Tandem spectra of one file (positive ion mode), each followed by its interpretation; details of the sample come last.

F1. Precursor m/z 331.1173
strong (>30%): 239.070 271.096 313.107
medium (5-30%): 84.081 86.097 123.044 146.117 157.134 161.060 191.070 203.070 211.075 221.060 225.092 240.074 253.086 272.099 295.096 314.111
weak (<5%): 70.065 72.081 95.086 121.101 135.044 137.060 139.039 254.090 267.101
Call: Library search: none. Ranked ion formulas (unconfirmed): C10H25N2O6P2+ 0.23. Mass differences fit H2O to 313.107, 2 H2O to 295.096, C2H4O2 to 271.096. By mass alone: 86.097 C5H12N+, 84.081 C5H10N+. Often a marker: 86.097 (leucine or isoleucine immonium); isomers are possible. Retention 161 s.

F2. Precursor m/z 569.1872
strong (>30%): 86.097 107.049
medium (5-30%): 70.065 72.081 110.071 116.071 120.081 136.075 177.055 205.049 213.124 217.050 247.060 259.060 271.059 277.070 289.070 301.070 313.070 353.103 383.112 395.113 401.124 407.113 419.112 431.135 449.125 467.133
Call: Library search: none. No formula scored well. By mass alone: 120.081 C8H10N+, 116.071 C5H10NO2+, 110.071 C5H8N3+, 86.097 C5H12N+, 72.081 C4H10N+, 70.065 C4H8N+. Often a marker: 86.097 (leucine or isoleucine immonium), 70.065 (proline immonium); isomers are possible. Retention 162 s.

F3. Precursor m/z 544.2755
strong (>30%): 70.065 72.081 86.097 120.081
medium (5-30%): 74.060 84.045 84.081 102.055 110.071 116.070 127.039 [C6H7O3+] 129.102 130.050 136.076 146.060 147.044 [C9H7O2+] 157.134 159.077 159.092 174.056 201.123 215.140 283.169 [C19H23O2+] 329.174
weak (<5%): 87.100 114.066 162.055 [C9H8NO2+] 311.164
Call: The ion is C26H42NO11+. A better scan would help confirm this. Retention 163 s.

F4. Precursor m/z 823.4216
strong (>30%): 70.065 [C4H8N+] 86.097 [C5H12N+] 120.081 [C8H10N+] 159.077 [C6H11N2O3+] 183.113 [C9H15N2O2+] 201.123 [C9H17N2O3+]
medium (5-30%): 72.081 [C4H10N+] 102.055 [C4H8NO2+] 117.066 [C4H9N2O2+] 131.082 [C5H11N2O2+] 132.102 [C6H14NO2+] 145.061 [C5H9N2O3+] 173.092 [C7H13N2O3+] 173.128 [C8H17N2O2+] 187.107 [C8H15N2O3+] 201.086 [C8H13N2O4+] 205.097 [C11H13N2O2+] 219.134 [C9H19N2O4+] 231.113 [C13H15N2O2+] 249.122 254.150 [C12H20N3O3+] 258.144 [C11H20N3O4+] 259.108 [C14H15N2O3+] 277.119 288.119 [C11H18N3O6+] 401.205 405.212 423.222
Call: Tentative composition C37H59N8O13+. Retention 164 s.

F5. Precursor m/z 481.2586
strong (>30%): 70.065 [C4H8N+] 85.029 [C4H5O2+] 86.097 [C5H12N+] 110.071 120.081 [C8H10N+] 126.022 [C2H8NO3S+] 151.039 [C8H7O3+] 156.077 231.159 [C12H23O4+] 320.258 [C20H34NO2+] 356.243 [C19H34NO5+] 481.255 [C21H41N2O8S+ (precursor)]
medium (5-30%): 60.081 [C3H10N+] 72.081 [C4H10N+] 84.081 [C5H10N+] 93.070 [C7H9+] 104.053 [C4H10NS+] 116.071 [C5H10NO2+] 136.076 [C8H10NO+] 140.068 144.102 [C7H14NO2+] 147.044 [C9H7O2+] 149.132 [C11H17+] 166.086 [C9H12NO2+] 167.143 [C11H19O+] 302.141 [C14H24NO4S+] 302.247 [C20H32NO+] 436.283
Call: C21H41N2O8S+; most likely C21H40N2O8S as [M+H]+. No structure assigned. Retention 164 s.
Candidates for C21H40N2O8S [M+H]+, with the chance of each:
  C[N+](C)(C)CC(CC(=O)[O-])OC(=O)CCCCCCCCCCC(=O)NCCS(=O)(=O)O (in silico): 0.21
  not listed: 0.79

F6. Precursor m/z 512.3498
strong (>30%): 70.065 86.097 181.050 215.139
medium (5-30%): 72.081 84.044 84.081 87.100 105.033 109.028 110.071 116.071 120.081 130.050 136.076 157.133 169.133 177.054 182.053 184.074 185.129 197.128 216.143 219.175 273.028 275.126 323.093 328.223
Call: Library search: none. No formula scored well. By mass alone: 136.076 C8H10NO+, 130.050 C5H8NO3+, 120.081 C8H10N+, 116.071 C5H10NO2+, 86.097 C5H12N+, 84.081 C5H10N+, 84.044 C4H6NO+, 72.081 C4H10N+, 70.065 C4H8N+. Often a marker: 120.081 (phenylalanine immonium), 70.065 (proline immonium); isomers are possible. Retention 165 s.

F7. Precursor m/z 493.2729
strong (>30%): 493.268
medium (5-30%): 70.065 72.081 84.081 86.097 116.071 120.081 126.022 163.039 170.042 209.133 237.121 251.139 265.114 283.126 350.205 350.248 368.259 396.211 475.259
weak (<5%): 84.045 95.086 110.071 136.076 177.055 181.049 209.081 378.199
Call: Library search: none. No formula scored well. By mass alone: 120.081 C8H10N+, 116.071 C5H10NO2+, 110.071 C5H8N3+, 95.086 C7H11+, 86.097 C5H12N+, 84.081 C5H10N+, 84.045 C4H6NO+, 72.081 C4H10N+, 70.065 C4H8N+. Often a marker: 120.081 (phenylalanine immonium), 86.097 (leucine or isoleucine immonium), 84.081 (lysine or pipecolate immonium); isomers are possible. Retention 166 s.

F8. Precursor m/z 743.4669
strong (>30%): 86.097 [C5H12N+] 157.134 [C8H17N2O+] 185.128 [C9H17N2O2+] 215.139 [C10H19N2O3+]
medium (5-30%): 70.065 [C4H8N+] 72.081 [C4H10N+] 84.045 [C4H6NO+] 120.081 [C8H10N+] 133.061 [C4H9N2O3+] 136.076 [C8H10NO+] 185.164 187.144 [C9H19N2O2+] 197.128 [C10H17N2O2+] 213.160 [C11H21N2O2+] 225.196 [C13H25N2O+] 232.129 [C9H18N3O4+] 253.191 [C14H25N2O2+] 268.166 [C13H22N3O3+] 286.176 298.211 310.211 314.207 381.250 382.253 399.259 480.321 494.334 512.346
Call: C34H63N8O10+; most likely C34H62N8O10 as [M+H]+. No structure assigned. Retention 166 s.

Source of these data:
Source: Mus musculus
Instrument: Q Exactive
Preparation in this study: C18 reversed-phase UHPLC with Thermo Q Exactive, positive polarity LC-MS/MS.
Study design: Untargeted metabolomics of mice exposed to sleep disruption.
Treatment: sleep disruption (group not specified)
Strain: C57BL/6N
Method: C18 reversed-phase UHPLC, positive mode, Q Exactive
Data set: ONR MouseStudy
Keywords: Sleep disruption
